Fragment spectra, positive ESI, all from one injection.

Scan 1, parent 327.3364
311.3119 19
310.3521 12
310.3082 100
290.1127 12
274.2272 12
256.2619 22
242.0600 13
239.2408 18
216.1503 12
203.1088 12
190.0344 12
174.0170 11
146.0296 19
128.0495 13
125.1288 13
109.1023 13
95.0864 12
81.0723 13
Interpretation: Likely formula C20H42N2O ([M+H]+, ion C20H43N2O+). Much of the strong signal is not assigned to this ion. Eluted at 6.8 min.

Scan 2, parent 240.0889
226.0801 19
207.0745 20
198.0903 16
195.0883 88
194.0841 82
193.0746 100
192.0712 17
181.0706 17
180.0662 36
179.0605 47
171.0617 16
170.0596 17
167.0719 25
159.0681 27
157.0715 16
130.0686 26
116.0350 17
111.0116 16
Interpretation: Mass differences fit CH2O2 to 194.0841, C2H4O2 to 180.0662. Eluted at 5.3 min.

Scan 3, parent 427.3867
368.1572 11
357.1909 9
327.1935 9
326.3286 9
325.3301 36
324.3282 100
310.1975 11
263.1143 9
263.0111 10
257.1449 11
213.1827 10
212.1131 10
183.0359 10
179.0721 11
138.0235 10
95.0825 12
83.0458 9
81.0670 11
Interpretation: Best ion formula, uncertain: C25H51N2O3+. A better scan would help confirm this. Eluted at 6.9 min.

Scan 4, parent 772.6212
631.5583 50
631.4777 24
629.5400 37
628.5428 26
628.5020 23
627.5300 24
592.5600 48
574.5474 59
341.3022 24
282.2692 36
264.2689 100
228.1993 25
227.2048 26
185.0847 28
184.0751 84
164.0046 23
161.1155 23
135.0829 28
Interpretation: Tentatively the lipid PC O-36:2 (C44H86NO7P, [M+H]+). (p = 0.65). Eluted at 9.7 min.
Peaks:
  184.0751 = C12H10NO+
  264.2689 = C18H34N+
  341.3022 = C21H41O3+
  628.5020 = C36H71NO5P+ (C8H16O2 lost)
  628.5428 = C37H75NO4P+ (C7H12O3 lost)

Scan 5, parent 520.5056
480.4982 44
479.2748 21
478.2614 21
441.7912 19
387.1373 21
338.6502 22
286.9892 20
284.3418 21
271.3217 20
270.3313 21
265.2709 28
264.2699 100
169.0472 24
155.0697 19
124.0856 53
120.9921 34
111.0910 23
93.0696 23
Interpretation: Best ion formula, uncertain: C34H66NO2+. A better scan would help confirm this. Much of the strong signal is not assigned to this ion. Eluted at 13.1 min.

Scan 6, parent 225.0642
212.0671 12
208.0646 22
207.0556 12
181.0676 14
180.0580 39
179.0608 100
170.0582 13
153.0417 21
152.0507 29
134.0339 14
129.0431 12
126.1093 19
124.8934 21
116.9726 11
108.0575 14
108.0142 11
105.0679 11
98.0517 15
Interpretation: [M+H]+ of C13H8N2O2; best candidate, uncertain: phenazine-1-carboxylic acid, O=C(O)c1cccc2nc3ccccc3nc12. Eluted at 4.8 min.

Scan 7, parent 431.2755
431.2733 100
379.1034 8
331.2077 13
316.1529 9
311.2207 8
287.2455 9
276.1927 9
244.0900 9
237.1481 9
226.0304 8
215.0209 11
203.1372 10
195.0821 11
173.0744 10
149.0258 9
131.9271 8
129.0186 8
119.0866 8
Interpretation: Best ion formula, uncertain: C24H40NaO5+. Another ion of the same compound would help confirm this. Eluted at 5.5 min.

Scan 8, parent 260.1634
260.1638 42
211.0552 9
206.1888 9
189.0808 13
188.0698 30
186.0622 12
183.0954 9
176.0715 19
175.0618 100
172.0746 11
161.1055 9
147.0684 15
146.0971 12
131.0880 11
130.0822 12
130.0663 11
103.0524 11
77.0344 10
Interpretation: [M+H]+ of C16H21NO2; a weak lead is 2-heptyl-3-hydroxy-4(1H)-Quinolone, CCCCCCCc1nc2ccccc2c(O)c1O or something close to it. Likely class: Quinolines and derivatives. (p = 0.58). Eluted at 7.9 min.
Possible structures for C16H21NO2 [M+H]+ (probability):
  2-heptyl-3-hydroxy-4(1H)-Quinolone, CCCCCCCc1nc2ccccc2c(O)c1O 43%
  other 57%
Peaks:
  146.0971 = C10H12N+ (C6H10O2 lost)
  147.0684 = C9H9NO+•
  172.0746 = C11H10NO+ (C5H12O lost)
  175.0618 = C10H9NO2+•
  176.0715 = C10H10NO2+ (C6H12 lost)
  188.0698 = C11H10NO2+ (C5H12 lost)
  260.1638 = precursor

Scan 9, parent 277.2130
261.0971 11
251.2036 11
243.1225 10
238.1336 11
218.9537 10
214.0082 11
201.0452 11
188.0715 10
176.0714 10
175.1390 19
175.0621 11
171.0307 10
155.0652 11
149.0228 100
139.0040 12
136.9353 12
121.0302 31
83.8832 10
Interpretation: Not annotated. Eluted at 7.6 min.

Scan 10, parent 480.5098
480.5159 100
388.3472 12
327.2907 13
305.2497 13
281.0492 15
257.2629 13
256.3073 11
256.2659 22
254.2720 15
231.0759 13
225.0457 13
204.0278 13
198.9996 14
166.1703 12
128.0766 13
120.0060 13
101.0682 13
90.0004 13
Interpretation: Best ion formula, uncertain: C32H66NO+. A better scan would help confirm this. Much of the strong signal is not assigned to this ion. Eluted at 8.3 min.

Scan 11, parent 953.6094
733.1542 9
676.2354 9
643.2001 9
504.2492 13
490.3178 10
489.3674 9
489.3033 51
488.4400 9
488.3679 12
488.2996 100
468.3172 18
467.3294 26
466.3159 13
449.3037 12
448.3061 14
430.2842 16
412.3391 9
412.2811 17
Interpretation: Best ion formula, uncertain: C52H86N2NaO12+. (p = 0.85). Eluted at 5.1 min.
Peaks:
  468.3172 = C22H46NO9+
  488.3679 = C28H51NNaO4+
  488.4400 = C30H59NNaO2+
  490.3178 = C28H44NO6+

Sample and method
Organism: Pseudomonas aeruginosa
Mass spectrometer: maXis
Sample metadata: strain: PACF09; treatment: bicarbonate
Dataset: Bicarbonate and Pseudomonas 3D
